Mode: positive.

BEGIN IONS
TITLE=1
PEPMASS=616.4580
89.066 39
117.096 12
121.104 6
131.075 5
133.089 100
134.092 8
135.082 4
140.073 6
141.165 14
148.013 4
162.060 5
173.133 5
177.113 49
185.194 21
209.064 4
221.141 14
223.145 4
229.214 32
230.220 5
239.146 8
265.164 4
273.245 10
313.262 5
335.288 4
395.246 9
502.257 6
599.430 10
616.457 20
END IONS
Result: Tentative composition C30H66NO11+. A better scan would help confirm this. tR 396 s.
Peak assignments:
  141.165: C10H21+
  173.133: C13H17+
  177.113: C8H17O4+
  221.141: C13H19NO2+•
  265.164: C12H25O6+
  273.245: C16H33O3+
  616.457: precursor

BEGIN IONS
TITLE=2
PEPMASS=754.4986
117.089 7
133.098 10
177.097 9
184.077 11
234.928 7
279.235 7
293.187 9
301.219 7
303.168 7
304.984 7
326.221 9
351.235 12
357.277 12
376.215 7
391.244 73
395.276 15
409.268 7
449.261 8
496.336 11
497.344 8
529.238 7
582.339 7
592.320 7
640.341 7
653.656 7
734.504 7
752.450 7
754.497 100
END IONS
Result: A weak lead: PS 35:3, C41H74NO10P, [M+H-H2O]+. tR 394 s.
Peak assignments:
  184.077: C12H10NO+
  293.187: C14H30O4P+
  301.219: C20H29O2+
  351.235: C24H31O2+
  357.277: C24H37O2+
  376.215: C21H30NO5+
  391.244: C30H31+
  395.276: C30H35+
  497.344: C28H50O5P+
  754.497: precursor

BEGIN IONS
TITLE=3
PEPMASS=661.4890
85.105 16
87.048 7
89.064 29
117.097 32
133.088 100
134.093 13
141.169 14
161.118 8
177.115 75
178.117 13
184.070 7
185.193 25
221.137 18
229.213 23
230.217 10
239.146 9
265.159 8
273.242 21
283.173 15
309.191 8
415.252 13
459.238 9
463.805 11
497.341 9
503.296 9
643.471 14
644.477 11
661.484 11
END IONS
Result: Unassigned. tR 395 s.

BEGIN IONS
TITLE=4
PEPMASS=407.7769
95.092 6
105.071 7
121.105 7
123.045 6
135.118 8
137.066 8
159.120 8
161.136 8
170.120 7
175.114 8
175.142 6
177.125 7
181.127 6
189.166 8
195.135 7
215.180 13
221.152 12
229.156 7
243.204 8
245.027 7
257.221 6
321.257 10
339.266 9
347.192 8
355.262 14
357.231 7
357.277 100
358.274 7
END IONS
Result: Fragments with one fitting formula: 135.118 C10H15+, 123.045 C7H7O2+, 105.071 C8H9+. tR 392 s.

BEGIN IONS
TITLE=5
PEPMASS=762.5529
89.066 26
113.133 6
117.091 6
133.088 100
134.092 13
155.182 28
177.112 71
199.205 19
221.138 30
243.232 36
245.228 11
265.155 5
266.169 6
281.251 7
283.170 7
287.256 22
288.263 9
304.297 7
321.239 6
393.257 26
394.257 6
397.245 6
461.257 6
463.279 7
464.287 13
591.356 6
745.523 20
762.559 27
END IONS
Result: Tentative composition C37H80NO14+. tR 414 s.
Peak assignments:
  113.133: C8H17+
  117.091: C6H13O2+
  177.112: C8H17O4+
  199.205: C13H27O+
  221.138: C10H21O5+
  243.232: C15H31O2+
  245.228: C18H29+
  283.170: C19H23O2+
  393.257: C30H33+
  394.257: C22H36NO5+
  397.245: C18H37O9+
  461.257: C19H41O12+
  591.356: C26H55O14+
  762.559: precursor

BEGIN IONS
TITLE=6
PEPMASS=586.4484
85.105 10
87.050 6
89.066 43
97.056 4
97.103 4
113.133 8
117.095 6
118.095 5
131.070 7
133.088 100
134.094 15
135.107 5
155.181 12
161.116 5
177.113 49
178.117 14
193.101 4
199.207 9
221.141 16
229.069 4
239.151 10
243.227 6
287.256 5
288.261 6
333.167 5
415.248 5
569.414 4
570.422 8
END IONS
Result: Fragments with one fitting formula: 155.181 C11H23+, 113.133 C8H17+. tR 419 s.

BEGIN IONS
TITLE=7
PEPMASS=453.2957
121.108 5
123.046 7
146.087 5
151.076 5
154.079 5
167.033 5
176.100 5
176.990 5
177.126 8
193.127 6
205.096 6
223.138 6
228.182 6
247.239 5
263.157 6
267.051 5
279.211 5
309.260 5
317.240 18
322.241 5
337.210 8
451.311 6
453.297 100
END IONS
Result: Tentative composition C27H42NaO4+. Another ion of the same compound would help confirm this. tR 421 s.

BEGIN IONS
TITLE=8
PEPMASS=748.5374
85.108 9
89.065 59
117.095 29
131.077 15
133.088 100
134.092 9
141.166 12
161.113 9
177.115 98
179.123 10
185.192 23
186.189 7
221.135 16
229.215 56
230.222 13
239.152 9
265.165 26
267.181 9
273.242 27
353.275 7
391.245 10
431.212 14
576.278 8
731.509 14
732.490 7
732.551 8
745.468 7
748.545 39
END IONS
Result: Tentative composition C36H78NO14+. tR 392 s.
Peak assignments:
  177.115: C11H15NO+•
  229.215: C14H29O2+
  265.165: C12H25O6+
  267.181: C12H27O6+
  273.242: C16H33O3+
  748.545: precursor

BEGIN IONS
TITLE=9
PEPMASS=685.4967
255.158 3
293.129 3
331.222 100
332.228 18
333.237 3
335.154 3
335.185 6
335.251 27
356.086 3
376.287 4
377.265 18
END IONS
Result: Formula candidates: C37H69N2O9+ 0.10. tR 481 s.

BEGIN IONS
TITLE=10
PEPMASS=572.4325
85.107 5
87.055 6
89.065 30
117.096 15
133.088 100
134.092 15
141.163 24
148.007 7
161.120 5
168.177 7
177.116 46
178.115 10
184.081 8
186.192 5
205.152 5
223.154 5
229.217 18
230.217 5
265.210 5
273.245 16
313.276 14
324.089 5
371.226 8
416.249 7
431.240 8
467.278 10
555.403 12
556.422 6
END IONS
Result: Tentative composition C28H62NO10+. tR 398 s.
Peak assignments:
  141.163: C10H21+
  177.116: C11H15NO+•
  184.081: C5H14NO6+
  223.154: C10H23O5+
  229.217: C14H29O2+
  273.245: C16H33O3+
  313.276: C19H37O3+
  371.226: C16H35O9+
  416.249: C17H38NO10+

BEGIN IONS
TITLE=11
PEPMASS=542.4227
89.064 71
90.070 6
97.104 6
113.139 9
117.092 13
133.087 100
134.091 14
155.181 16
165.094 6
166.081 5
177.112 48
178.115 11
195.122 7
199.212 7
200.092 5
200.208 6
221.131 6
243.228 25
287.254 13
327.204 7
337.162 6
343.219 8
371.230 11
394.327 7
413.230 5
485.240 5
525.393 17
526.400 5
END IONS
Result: Tentative composition C27H60NO9+. tR 420 s.

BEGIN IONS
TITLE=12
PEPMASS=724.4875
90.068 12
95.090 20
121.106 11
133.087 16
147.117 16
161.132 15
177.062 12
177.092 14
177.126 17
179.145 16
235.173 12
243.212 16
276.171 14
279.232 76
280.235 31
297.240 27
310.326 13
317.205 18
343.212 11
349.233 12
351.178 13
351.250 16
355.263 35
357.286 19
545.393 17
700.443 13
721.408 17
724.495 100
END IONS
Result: Fragments with one fitting formula: 161.132 C12H17+, 147.117 C11H15+. tR 417 s.

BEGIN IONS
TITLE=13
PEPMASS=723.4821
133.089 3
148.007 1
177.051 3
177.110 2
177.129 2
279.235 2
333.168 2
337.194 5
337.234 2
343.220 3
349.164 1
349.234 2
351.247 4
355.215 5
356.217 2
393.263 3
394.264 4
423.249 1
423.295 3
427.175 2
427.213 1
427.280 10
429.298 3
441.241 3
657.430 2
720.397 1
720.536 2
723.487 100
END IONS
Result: Tentative composition C35H72NaO13+. Another ion of the same compound would help confirm this. tR 414 s.

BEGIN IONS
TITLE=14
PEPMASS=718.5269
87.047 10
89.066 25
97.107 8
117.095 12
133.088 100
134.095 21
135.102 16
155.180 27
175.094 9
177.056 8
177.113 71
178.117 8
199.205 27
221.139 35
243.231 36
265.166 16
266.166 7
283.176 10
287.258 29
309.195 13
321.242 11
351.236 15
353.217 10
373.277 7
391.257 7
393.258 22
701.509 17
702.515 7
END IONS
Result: Tentative composition C35H76NO13+. Class: Organooxygen compounds. tR 416 s.
Peak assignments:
  135.102: C6H15O3+
  155.180: C11H23+
  177.056: C10H9O3+
  177.113: C8H17O4+
  199.205: C13H27O+
  221.139: C10H21O5+
  243.231: C15H31O2+
  265.166: C12H25O6+
  283.176: C12H27O7+
  287.258: C17H35O3+
  309.195: C17H27NO4+•
  321.242: C20H33O3+
  351.236: C17H35O7+
  353.217: C16H33O8+
  701.509: C35H73O13+ (NH3 lost)

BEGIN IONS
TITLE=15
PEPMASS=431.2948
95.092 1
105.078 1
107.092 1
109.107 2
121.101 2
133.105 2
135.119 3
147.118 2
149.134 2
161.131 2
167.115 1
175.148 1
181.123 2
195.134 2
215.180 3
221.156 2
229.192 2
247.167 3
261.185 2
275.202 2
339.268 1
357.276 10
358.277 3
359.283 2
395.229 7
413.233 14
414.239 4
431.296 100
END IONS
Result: Fragments with one fitting formula: 149.134 C11H17+, 147.118 C11H15+, 121.101 C9H13+. tR 377 s.

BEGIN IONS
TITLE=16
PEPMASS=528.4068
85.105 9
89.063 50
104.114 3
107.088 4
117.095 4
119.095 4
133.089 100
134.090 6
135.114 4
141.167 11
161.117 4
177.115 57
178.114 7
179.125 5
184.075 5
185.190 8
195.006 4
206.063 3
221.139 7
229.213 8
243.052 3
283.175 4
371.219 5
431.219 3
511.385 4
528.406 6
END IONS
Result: Tentative composition C26H58NO9+. Class: Organooxygen compounds. tR 397 s.
Peak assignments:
  177.115: C11H15NO+•
  185.190: C12H25O+
  221.139: C10H21O5+
  511.385: C26H55O9+ (NH3 lost)
  528.406: precursor

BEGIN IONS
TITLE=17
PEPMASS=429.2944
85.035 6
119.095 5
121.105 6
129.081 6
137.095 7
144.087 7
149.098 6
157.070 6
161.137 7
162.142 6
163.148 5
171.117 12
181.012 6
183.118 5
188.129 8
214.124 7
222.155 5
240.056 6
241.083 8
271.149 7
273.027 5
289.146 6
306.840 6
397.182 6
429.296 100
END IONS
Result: Tentative composition C25H42NaO4+. Another ion of the same compound would help confirm this. tR 430 s.

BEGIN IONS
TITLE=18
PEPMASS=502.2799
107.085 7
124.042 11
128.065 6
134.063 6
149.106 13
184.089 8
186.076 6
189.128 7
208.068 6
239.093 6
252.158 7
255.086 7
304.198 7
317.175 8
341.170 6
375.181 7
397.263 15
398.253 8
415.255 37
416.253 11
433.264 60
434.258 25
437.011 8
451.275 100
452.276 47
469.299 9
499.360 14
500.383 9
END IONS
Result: Fragments with one fitting formula: 107.085 C8H11+. Formula candidates: C25H44NO7S+ 0.35. tR 435 s.

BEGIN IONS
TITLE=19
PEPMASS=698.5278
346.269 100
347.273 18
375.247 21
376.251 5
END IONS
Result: Formula candidates: C36H77NO9P+ 0.19. tR 445 s.

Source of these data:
Sample origin: Mus musculus
Acquired on: maXis 4G
Preparation in this study: Samples extracted with methanol-water (7:3) with sulfadimethoxine internal standard; reverse phase C18 LC-MS on a maXis qTOF, positive electrospray.
Material: feces
Time: time point 2
Treatment: phenylalanocholic, leucocholic and tyrosocholic acid gavage
Extract: methanol-water (7:3)
Dataset: Bile acids gavage experiment
Keywords: bile acids, mice
Repository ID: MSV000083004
